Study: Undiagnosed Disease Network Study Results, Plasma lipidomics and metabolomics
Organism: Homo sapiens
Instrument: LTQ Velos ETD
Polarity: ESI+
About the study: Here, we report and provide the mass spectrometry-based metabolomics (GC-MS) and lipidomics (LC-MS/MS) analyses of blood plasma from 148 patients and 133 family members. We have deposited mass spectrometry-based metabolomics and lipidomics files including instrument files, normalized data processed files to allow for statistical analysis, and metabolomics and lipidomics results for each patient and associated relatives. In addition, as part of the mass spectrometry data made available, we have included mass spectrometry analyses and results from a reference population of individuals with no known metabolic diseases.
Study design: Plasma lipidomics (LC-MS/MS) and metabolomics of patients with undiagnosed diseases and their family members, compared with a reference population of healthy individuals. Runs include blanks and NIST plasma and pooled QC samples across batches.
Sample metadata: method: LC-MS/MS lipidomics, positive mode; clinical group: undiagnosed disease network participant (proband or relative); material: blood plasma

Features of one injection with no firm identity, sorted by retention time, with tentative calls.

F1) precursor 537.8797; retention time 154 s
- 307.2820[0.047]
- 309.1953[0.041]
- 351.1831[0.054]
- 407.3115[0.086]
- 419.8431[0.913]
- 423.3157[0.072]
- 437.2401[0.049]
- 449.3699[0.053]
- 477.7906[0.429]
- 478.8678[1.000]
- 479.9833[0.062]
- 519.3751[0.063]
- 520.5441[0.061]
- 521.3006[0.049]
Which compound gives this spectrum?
Likely inorganic or metal-containing ion. This scan alone may not settle the call. Confidence 0.78.

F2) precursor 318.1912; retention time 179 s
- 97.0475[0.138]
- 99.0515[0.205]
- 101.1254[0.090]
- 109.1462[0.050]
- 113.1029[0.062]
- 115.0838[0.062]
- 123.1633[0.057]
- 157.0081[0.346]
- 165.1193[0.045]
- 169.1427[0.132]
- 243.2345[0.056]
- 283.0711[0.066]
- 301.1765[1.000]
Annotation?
Ion formula C15H28NO6+; adduct and structure open. This scan alone may not settle the call. Some main peaks are unassigned, so the spectrum may be mixed.

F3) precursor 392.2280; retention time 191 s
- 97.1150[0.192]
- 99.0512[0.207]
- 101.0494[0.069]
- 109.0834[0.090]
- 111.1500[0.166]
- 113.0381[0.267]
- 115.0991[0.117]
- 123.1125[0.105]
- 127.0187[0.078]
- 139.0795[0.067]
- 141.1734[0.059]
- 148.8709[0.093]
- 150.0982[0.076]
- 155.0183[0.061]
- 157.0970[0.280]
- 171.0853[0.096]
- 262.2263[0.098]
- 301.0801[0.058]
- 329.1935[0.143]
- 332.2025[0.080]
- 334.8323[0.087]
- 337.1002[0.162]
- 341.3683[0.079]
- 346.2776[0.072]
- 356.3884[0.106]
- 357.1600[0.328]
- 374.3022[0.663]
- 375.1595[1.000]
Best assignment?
Fragments with one fitting formula: 157.0970 C7H13N2O2+, 113.0381 C9H5+. Formula: undetermined. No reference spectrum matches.
